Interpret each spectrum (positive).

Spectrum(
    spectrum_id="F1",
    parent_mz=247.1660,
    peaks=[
    (165.1141, 16, "C8H13N4+ (C4H6N2 lost)"),
    (148.0872, 35, "C8H10N3+ (C4H9N3 lost)"),
    (125.0911, 7),
    (124.0880, 100, "C6H10N3+ (C6H9N3 lost)"),
    (107.0620, 11, "C6H7N2+ (C6H12N4 lost)")
]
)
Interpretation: Ion formula probably C12H19N6+. Elutes at 14.3 min.

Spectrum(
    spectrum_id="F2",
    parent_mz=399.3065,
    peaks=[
    (399.3068, 100, "C21H44NaO5+ (precursor)"),
    (312.2960, 6),
    (311.2911, 12, "C20H39O2+ (CH5NaO3 lost)")
]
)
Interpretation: [M+Na]+ of C21H44O5; a weak lead is 2-[2-[2-(2-tridecan-7-yloxyethoxy)ethoxy]ethoxy]ethanol, CCCCCCC(CCCCCC)OCCOCCOCCOCCO or something close to it. Class: Organooxygen compounds. Another ion of the same compound would help confirm this. Elutes at 9.3 min.

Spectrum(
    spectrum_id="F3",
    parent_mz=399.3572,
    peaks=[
    (297.2966, 25),
    (296.2940, 100, "C19H38NO+ (C4H9NO2 lost)")
]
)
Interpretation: [M+H]+ of C23H46N2O3; probably pendecamaine, CCCCCCCCCCCCCCCC(=O)NCCC[N+](C)(C)CC(=O)[O-] or a near isomer. Class: Carboxylic acids and derivatives. Elutes at 7.8 min.
Ranked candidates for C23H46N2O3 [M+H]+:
pendecamaine, CCCCCCCCCCCCCCCC(=O)NCCC[N+](C)(C)CC(=O)[O-]: 80%
not listed: 20%

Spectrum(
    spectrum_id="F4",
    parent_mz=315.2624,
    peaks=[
    (213.2019, 12),
    (212.1997, 100, "C13H26NO+ (C4H9NO2 lost)"),
    (155.1427, 16, "C10H19O+ (C7H16N2O2 lost)")
]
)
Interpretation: [M+H]+ of C17H34N2O3; best candidate, uncertain: 2-[3-(decanoylamino)propyl-dimethylazaniumyl]acetate, CCCCCCCCCC(=O)NCCC[N+](C)(C)CC(=O)[O-]. Elutes at 5.5 min.
Ranked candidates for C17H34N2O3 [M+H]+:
2-[3-(decanoylamino)propyl-dimethylazaniumyl]acetate, CCCCCCCCCC(=O)NCCC[N+](C)(C)CC(=O)[O-]: 54%
not listed: 46%

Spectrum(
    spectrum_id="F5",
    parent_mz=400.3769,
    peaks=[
    (400.3746, 13, "C24H50NO3+ (precursor)"),
    (312.2951, 22),
    (311.2926, 100, "C20H39O2+ (C4H11NO lost)")
]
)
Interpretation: [M]+ of C24H50NO3; a weak lead is 2-hydroxyethyl-dimethyl-(2-octadecanoyloxyethyl)azanium, CCCCCCCCCCCCCCCCCC(=O)OCC[N+](C)(C)CCO or something close to it. Elutes at 9.1 min.
Ranked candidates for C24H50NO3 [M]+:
2-hydroxyethyl-dimethyl-(2-octadecanoyloxyethyl)azanium, CCCCCCCCCCCCCCCCCC(=O)OCC[N+](C)(C)CCO: 59%
not listed: 41%

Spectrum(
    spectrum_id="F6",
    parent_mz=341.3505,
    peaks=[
    (341.3491, 19, "C21H45N2O+ (precursor)"),
    (322.3114, 7),
    (298.3008, 6),
    (297.2958, 26),
    (296.2926, 100, "C19H38NO+ (C2H7N lost)"),
    (167.0898, 7)
]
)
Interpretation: [M+H]+ of C21H44N2O; a weak lead is N-[3-(dimethylamino)propyl]hexadecanamide, CCCCCCCCCCCCCCCC(=O)NCCCN(C)C or something close to it. Elutes at 7.9 min.
Ranked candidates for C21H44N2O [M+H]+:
N-[3-(dimethylamino)propyl]hexadecanamide, CCCCCCCCCCCCCCCC(=O)NCCCN(C)C: 44%
N-[2-(dimethylamino)ethyl]-N-methylhexadecanamide, CCCCCCCCCCCCCCCC(=O)N(C)CCN(C)C: 4%
N-[2-(dimethylamino)ethyl]heptadecanamide, CCCCCCCCCCCCCCCCC(=O)NCCN(C)C: 4%
not listed: 48%

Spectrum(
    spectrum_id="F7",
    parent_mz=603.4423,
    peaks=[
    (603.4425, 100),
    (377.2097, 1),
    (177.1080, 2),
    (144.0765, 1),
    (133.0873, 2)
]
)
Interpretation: Ion C31H64NaO9+, likely [M+Na]+ of C31H64O9; structure open. Elutes at 10.1 min.
Ranked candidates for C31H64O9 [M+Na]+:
CCCCCCCCCCCCCOCCOCCOCCOCCOCCOCCOCCOCCOCC: 16%
CCCCCCCCCCCCCCCOCCOCCOCCOCCOCCOCCOCCOCCO: 5%
CCCCCCCCCCCCOCC(C)OCC(C)OCC(C)OCCOCCOCCOCCOCCO: 4%
not listed: 75%

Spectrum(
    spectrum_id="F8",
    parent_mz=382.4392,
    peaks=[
    (382.4387, 100, "C26H56N+ (precursor)"),
    (215.2542, 3),
    (214.2522, 18, "C14H32N+ (C12H24 lost)"),
    (213.2421, 1),
    (212.2352, 2, "C14H30N+ (C12H26 lost)")
]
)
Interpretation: [M]+ of C26H56N; a weak lead is Didodecyl-dimethylammonium, CCCCCCCCCCCC[N+](C)(C)CCCCCCCCCCCC or something close to it. Elutes at 10.2 min.
Ranked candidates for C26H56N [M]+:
Didodecyl-dimethylammonium, CCCCCCCCCCCC[N+](C)(C)CCCCCCCCCCCC: 46%
not listed: 54%

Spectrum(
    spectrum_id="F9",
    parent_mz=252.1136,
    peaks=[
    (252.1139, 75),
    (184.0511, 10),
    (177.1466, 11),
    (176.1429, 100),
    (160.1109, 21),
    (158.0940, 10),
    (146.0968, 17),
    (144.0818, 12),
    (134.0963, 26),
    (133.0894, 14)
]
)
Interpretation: Neutral losses: C5H8 to 184.0511. Candidate ion formulas, none certain: C14H19ClNO+ (score 0.17, explains 81%). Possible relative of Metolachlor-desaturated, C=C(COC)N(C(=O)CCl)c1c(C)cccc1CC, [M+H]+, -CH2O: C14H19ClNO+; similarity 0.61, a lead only. Elutes at 14.2 min.

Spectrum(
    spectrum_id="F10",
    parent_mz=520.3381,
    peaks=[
    (520.3366, 18, "C26H51NO7P+ (precursor)"),
    (502.3160, 7),
    (337.2724, 10, "C21H37O3+ (C5H14NO4P lost)"),
    (185.0767, 6),
    (184.0727, 100, "C5H15NO4P+"),
    (125.0023, 10),
    (104.1085, 16, "C5H14NO+")
]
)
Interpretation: Tentatively the lipid LPC 18:2 (C26H50NO7P, [M+H]+). Elutes at 7.6 min.

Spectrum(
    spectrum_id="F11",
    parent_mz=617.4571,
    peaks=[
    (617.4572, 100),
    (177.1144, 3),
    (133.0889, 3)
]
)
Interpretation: The ion is C32H66NaO9+. Another ion of the same compound would help confirm this. Elutes at 10.5 min.

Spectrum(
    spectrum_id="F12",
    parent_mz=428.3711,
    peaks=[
    (428.3689, 15, "C25H50NO4+ (precursor)"),
    (311.2838, 4),
    (310.2796, 24),
    (309.2770, 100, "C20H37O2+ (C5H13NO2 lost)")
]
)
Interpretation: Ion C25H50NO4+, likely [M]+ of C25H50NO4; structure open. Elutes at 8.4 min.
Ranked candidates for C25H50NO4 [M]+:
CCCCCCCCC=CCCCCCCCC(=O)OCC[N+](C)(CCO)CCO: 38%
not listed: 62%

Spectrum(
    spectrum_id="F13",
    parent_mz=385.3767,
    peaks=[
    (385.3776, 5, "C23H49N2O2+ (precursor)"),
    (383.1849, 12),
    (326.3232, 6),
    (325.3258, 25),
    (324.3236, 100, "C21H42NO+ (C2H7NO lost)"),
    (297.2762, 7, "C19H37O2+ (C4H12N2 lost)"),
    (282.2769, 6, "C18H36NO+ (C5H13NO lost)"),
    (142.9360, 8)
]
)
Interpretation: Ion C23H49N2O2+, likely [M+H]+ of C23H48N2O2; structure open. Elutes at 8.6 min.
Ranked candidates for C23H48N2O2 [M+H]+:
N,N-dimethyl-3-(octadecanoylamino)propan-1-amine oxide, CCCCCCCCCCCCCCCCCC(=O)NCCC[N+](C)(C)[O-]: 49%
not listed: 51%

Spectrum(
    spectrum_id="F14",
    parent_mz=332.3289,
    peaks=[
    (332.3279, 19, "C23H42N+ (precursor)"),
    (213.2403, 8),
    (212.2355, 25, "C14H30N+ (C9H12 lost)"),
    (120.0912, 11),
    (119.0864, 100, "C9H11+"),
    (117.0727, 6),
    (115.0552, 4),
    (104.0639, 5),
    (91.0555, 6, "C7H7+")
]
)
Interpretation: [M]+ of C23H42N; a weak lead is dodecyl-[(4-ethylphenyl)methyl]-dimethylazanium, CCCCCCCCCCCC[N+](C)(C)Cc1ccc(CC)cc1 or something close to it. Elutes at 8.3 min.
Ranked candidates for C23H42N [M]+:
dodecyl-[(4-ethylphenyl)methyl]-dimethylazanium, CCCCCCCCCCCC[N+](C)(C)Cc1ccc(CC)cc1: 59%
not listed: 41%

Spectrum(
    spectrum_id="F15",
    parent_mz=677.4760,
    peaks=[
    (677.4797, 100, "C34H70NaO11+ (precursor)"),
    (333.1823, 2),
    (283.2629, 2, "C18H35O2+"),
    (210.1211, 2),
    (199.0903, 2),
    (177.1130, 5, "C8H17O4+"),
    (166.0896, 3),
    (144.0757, 2),
    (133.0863, 3, "C6H13O3+")
]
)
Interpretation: Ion C34H70NaO11+, likely [M+Na]+ of C34H70O11; structure open. Another ion of the same compound would help confirm this. Elutes at 9.5 min.

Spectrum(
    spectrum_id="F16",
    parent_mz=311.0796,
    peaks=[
    (311.0786, 21, "C12H15N4O4S+ (precursor)"),
    (245.1007, 16, "C12H13N4O2+ (H2O2S lost)"),
    (230.0779, 9),
    (218.0225, 7, "C6H8N3O4S+ (piece *S(=O)(=O)Nc1cc(OC)nc(OC)n1)"),
    (173.0583, 12),
    (156.0770, 100, "C6H10N3O2+ (piece *Nc1cc(OC)nc(OC)n1)"),
    (156.0113, 45, "C6H6NO2S+ (piece *S(=O)(=O)c1ccc(N)cc1)"),
    (155.0677, 10),
    (154.0598, 15, "C6H8N3O2+ (piece *Nc1cc(OC)nc(OC)n1)"),
    (108.0463, 43)
]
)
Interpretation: Likely Sulfadimethoxine, COc1cc(NS(=O)(=O)c2ccc(N)cc2)nc(OC)n1 (C12H14N4O4S, [M+H]+). Class: Benzene and substituted derivatives. Elutes at 4.8 min.
Ranked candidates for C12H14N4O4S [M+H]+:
Sulfadimethoxine, COc1cc(NS(=O)(=O)c2ccc(N)cc2)nc(OC)n1: 78%
sulphamoprine, COc1cc(OC)nc(NS(=O)(=O)c2ccc(N)cc2)n1: 9%
Sulfadoxine, COc1ncnc(NS(=O)(=O)c2ccc(N)cc2)c1OC: 5%
not listed: 8%

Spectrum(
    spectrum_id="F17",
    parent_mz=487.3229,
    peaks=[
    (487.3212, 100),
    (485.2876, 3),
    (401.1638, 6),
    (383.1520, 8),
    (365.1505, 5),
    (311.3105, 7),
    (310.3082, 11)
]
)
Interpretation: Ion formula probably C24H48NaO8+. This scan alone may not settle the call. Elutes at 8.4 min.

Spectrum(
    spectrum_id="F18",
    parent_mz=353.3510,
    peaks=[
    (353.3507, 100, "C22H45N2O+ (precursor)"),
    (338.3362, 3),
    (325.3249, 3, "C20H41N2O+ (C2H4 lost)"),
    (324.3249, 13, "C21H42NO+ (CH3N lost)"),
    (309.3257, 7, "C20H41N2+ (C2H4O lost)")
]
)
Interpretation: Ion C22H45N2O+, likely [M+H]+ of C22H44N2O; structure open. Elutes at 8.6 min.
Ranked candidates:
2-(2-heptadecyl-4,5-dihydroimidazol-1-yl)ethanol, CCCCCCCCCCCCCCCCCC1=NCCN1CCO as [M+H]+: 43%
CCCCCCCCCCCCCCCC1=NCC[N+]1(CC)CCO as [M]+: 4%
not listed: 53%

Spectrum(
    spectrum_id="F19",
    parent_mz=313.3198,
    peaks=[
    (313.3168, 11),
    (270.2707, 4),
    (269.2645, 14),
    (268.2617, 100, "C17H34NO+ (C2H7N lost)"),
    (211.2068, 5, "C14H27O+ (C5H14N2 lost)")
]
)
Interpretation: [M+H]+ of C19H40N2O; probably N-[3-(dimethylamino)propyl]tetradecanamide, CCCCCCCCCCCCCC(=O)NCCCN(C)C or a near isomer. Class: Fatty Acyls. Elutes at 7.1 min.
Ranked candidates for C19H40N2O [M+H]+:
N-[3-(dimethylamino)propyl]tetradecanamide, CCCCCCCCCCCCCC(=O)NCCCN(C)C: 81%
not listed: 19%

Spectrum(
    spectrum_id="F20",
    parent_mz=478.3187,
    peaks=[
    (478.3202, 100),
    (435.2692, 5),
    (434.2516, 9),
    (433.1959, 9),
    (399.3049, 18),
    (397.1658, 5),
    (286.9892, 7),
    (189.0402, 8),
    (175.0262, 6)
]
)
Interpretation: Ion formula probably C33H40N3+. This scan alone may not settle the call. Elutes at 8.6 min.

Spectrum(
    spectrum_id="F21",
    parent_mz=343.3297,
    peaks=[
    (327.3103, 6),
    (326.3028, 13, "C20H40NO2+ (NH3 lost)"),
    (283.2801, 20),
    (282.2772, 100, "C18H36NO+ (C2H7NO lost)"),
    (255.2282, 14)
]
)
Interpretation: Ion C20H43N2O2+, likely [M+H]+ of C20H42N2O2; structure open. Elutes at 7.6 min.
Ranked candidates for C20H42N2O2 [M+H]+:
N-[2-(2-hydroxyethylamino)ethyl]hexadecanamide, CCCCCCCCCCCCCCCC(=O)NCCNCCO: 30%
CCCCCCCCCCCCCCCC(=O)N(CCN)CCO (in silico): 9%
not listed: 61%

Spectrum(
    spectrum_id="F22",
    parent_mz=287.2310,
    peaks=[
    (185.1720, 12),
    (184.1694, 100, "C11H22NO+ (piece *CCCNC(=O)CCCCCCC)"),
    (127.1130, 23, "C8H15O+ (piece *C(=O)CCCCCCC)")
]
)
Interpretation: Likely carboxymethyl-dimethyl-[3-(octanoylamino)propyl]azanium, CCCCCCCC(=O)NCCC[N+](C)(C)CC(=O)[O-] (C15H30N2O3, [M+H]+). Elutes at 4.6 min.
Ranked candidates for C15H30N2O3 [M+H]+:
carboxymethyl-dimethyl-[3-(octanoylamino)propyl]azanium, CCCCCCCC(=O)NCCC[N+](C)(C)CC(=O)[O-]: 82%
not listed: 18%

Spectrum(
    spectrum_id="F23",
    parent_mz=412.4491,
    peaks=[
    (412.4489, 100, "C27H58NO+ (precursor)"),
    (245.2673, 4),
    (244.2620, 24, "C15H34NO+ (C12H24 lost)"),
    (242.2450, 2, "C15H32NO+ (C12H26 lost)"),
    (226.2520, 6, "C15H32N+ (C12H26O lost)"),
    (212.2373, 5, "C14H30N+")
]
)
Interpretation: Ion C27H58NO+, likely [M]+ of C27H58NO; structure open. Elutes at 10.0 min.
Ranked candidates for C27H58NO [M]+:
didodecyl-(2-hydroxyethyl)-methylazanium, CCCCCCCCCCCC[N+](C)(CCO)CCCCCCCCCCCC: 46%
not listed: 54%

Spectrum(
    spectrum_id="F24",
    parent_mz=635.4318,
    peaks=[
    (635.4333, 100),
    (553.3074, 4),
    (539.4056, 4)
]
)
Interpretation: The ion is C31H64NaO11+. Another ion of the same compound would help confirm this. Elutes at 8.2 min.

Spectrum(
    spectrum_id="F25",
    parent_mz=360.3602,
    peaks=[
    (360.3595, 100, "C25H46N+ (precursor)"),
    (341.3591, 7),
    (340.3531, 17),
    (310.3466, 5, "C21H44N+ (C4H2 lost)"),
    (269.3022, 12),
    (268.2978, 94, "C18H38N+ (C7H8 lost)"),
    (91.0565, 19)
]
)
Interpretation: [M]+ of C25H46N; a weak lead is Cetalkonium, CCCCCCCCCCCCCCCC[N+](C)(C)Cc1ccccc1 or something close to it. Class: Benzene and substituted derivatives. This scan alone may not settle the call. Elutes at 9.2 min.
Ranked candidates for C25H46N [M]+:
Cetalkonium, CCCCCCCCCCCCCCCC[N+](C)(C)Cc1ccccc1: 57%
benzyl-diethyl-tetradecylazanium, CCCCCCCCCCCCCC[N+](CC)(CC)Cc1ccccc1: 4%
benzyl-ethyl-methyl-pentadecylazanium, CCCCCCCCCCCCCCC[N+](C)(CC)Cc1ccccc1: 3%
benzyl(trihexyl)azanium, CCCCCC[N+](CCCCCC)(CCCCCC)Cc1ccccc1: 3%
not listed: 33%

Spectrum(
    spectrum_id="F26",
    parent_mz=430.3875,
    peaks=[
    (430.3867, 10, "C25H52NO4+ (precursor)"),
    (312.2952, 20),
    (311.2929, 100, "C20H39O2+ (C5H13NO2 lost)")
]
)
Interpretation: [M]+ of C25H52NO4; a weak lead is bis(2-hydroxyethyl)-methyl-(2-octadecanoyloxyethyl)azanium, CCCCCCCCCCCCCCCCCC(=O)OCC[N+](C)(CCO)CCO or something close to it. Elutes at 8.9 min.
Ranked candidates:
bis(2-hydroxyethyl)-methyl-(2-octadecanoyloxyethyl)azanium, CCCCCCCCCCCCCCCCCC(=O)OCC[N+](C)(CCO)CCO as [M]+: 62%
2-(2-prop-2-enoxyethoxy)ethyl octadecanoate, C=CCOCCOCCOC(=O)CCCCCCCCCCCCCCCCC as [M+NH4]+: 4%
2-[2-[2-(methylamino)ethoxy]ethoxy]ethyl octadecanoate, CCCCCCCCCCCCCCCCCC(=O)OCCOCCOCCNC as [M+H]+: 3%
not listed: 31%

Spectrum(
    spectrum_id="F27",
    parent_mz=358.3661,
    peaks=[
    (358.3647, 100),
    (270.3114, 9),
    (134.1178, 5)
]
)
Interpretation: Ion formula probably C22H48NO2+. Another ion of the same compound would help confirm this. Elutes at 8.1 min.

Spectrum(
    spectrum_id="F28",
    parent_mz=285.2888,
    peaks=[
    (285.2879, 8, "C17H37N2O+ (precursor)"),
    (241.2334, 16),
    (240.2303, 100, "C15H30NO+ (C2H7N lost)"),
    (183.1729, 13, "C12H23O+ (C5H14N2 lost)"),
    (109.1032, 5)
]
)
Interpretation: [M+H]+ of C17H36N2O; probably N-[3-(Dimethylamino)propyl]dodecanamide, CCCCCCCCCCCC(=O)NCCCN(C)C or a near isomer. Class: Fatty Acyls. Elutes at 6.4 min.
Ranked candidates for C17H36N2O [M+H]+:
N-[3-(Dimethylamino)propyl]dodecanamide, CCCCCCCCCCCC(=O)NCCCN(C)C: 89%
not listed: 11%

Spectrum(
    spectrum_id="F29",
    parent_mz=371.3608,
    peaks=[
    (371.3593, 4, "C22H47N2O2+ (precursor)"),
    (355.3364, 4),
    (354.3338, 15, "C22H44NO2+ (NH3 lost)"),
    (312.3132, 4),
    (311.3112, 24),
    (310.3083, 100, "C20H40NO+ (C2H7NO lost)"),
    (284.2653, 23),
    (283.2606, 82, "C18H35O2+ (C4H12N2 lost)")
]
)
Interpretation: Ion C22H47N2O2+, likely [M+H]+ of C22H46N2O2; structure open. Elutes at 8.3 min.
Ranked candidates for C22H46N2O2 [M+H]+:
N-[2-(2-hydroxyethylamino)ethyl]octadecanamide, CCCCCCCCCCCCCCCCCC(=O)NCCNCCO: 30%
N-(2-aminoethyl)-N-(2-hydroxyethyl)octadecanamide, CCCCCCCCCCCCCCCCCC(=O)N(CCN)CCO: 3%
not listed: 67%

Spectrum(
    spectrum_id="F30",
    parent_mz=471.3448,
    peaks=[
    (471.3448, 100, "C30H47O4+ (precursor)"),
    (425.3328, 15),
    (317.2114, 21, "C20H29O3+ (C10H18O lost)"),
    (253.1962, 10, "C19H25+"),
    (236.1683, 13),
    (235.1685, 17, "C15H23O2+"),
    (217.1582, 12, "C15H21O+"),
    (189.1637, 21, "C14H21+"),
    (175.1469, 11, "C13H19+"),
    (135.1183, 10, "C10H15+")
]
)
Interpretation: Likely enoxolone, CC1(C(=O)O)CCC2(C)CCC3(C)C(=CC(=O)C4C5(C)CCC(O)C(C)(C)C5CCC43C)C2C1 (C30H46O4, [M+H]+). Class: Prenol lipids. Elutes at 8.3 min.
Ranked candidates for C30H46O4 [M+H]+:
enoxolone, CC1(C(=O)O)CCC2(C)CCC3(C)C(=CC(=O)C4C5(C)CCC(O)C(C)(C)C5CCC43C)C2C1: 82%
not listed: 18%

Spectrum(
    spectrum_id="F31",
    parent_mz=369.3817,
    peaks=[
    (369.3807, 19, "C23H49N2O+ (precursor)"),
    (325.3264, 22),
    (324.3249, 100, "C21H42NO+ (C2H7N lost)")
]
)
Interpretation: [M+H]+ of C23H48N2O; probably Stearamidopropyl dimethylamine, CCCCCCCCCCCCCCCCCC(=O)NCCCN(C)C or a near isomer. Elutes at 8.7 min.
Ranked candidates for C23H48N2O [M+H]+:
Stearamidopropyl dimethylamine, CCCCCCCCCCCCCCCCCC(=O)NCCCN(C)C: 80%
not listed: 20%

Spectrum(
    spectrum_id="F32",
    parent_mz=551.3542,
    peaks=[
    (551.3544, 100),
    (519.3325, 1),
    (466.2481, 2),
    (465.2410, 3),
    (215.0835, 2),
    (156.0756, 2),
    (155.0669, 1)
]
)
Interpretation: Ion formula probably C31H51O8+. This scan alone may not settle the call. Elutes at 8.5 min.

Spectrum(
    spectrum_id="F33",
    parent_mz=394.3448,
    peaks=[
    (394.3445, 100, "C28H44N+ (precursor)"),
    (324.2607, 3),
    (323.2567, 5),
    (322.2499, 11, "C23H32N+ (piece *C(C)(C)c1ccc(Nc2ccc(C(C)(C)CC(C)(C)C)cc2)cc1)"),
    (135.1014, 2),
    (134.0971, 17, "C9H12N+")
]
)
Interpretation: Likely DODPA, CC(C)(C)CC(C)(C)c1ccc(Nc2ccc(C(C)(C)CC(C)(C)C)cc2)cc1 (C28H43N, [M+H]+). Elutes at 12.0 min.
Ranked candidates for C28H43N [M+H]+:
DODPA, CC(C)(C)CC(C)(C)c1ccc(Nc2ccc(C(C)(C)CC(C)(C)C)cc2)cc1: 71%
CCCCCC(C)(C)c1ccc(Nc2ccc(C(C)(C)CCCCC)cc2)cc1: 12%
CCC(C)(C)C(C)(C)c1ccc(Nc2ccc(C(C)(C)C(C)(C)CC)cc2)cc1: 4%
not listed: 13%

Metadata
Source given for the study: Homo sapiens
Mass spectrometer: maXis
Health: no asthma
Material: child mattress dust
Title: Mattress Dust
Accession: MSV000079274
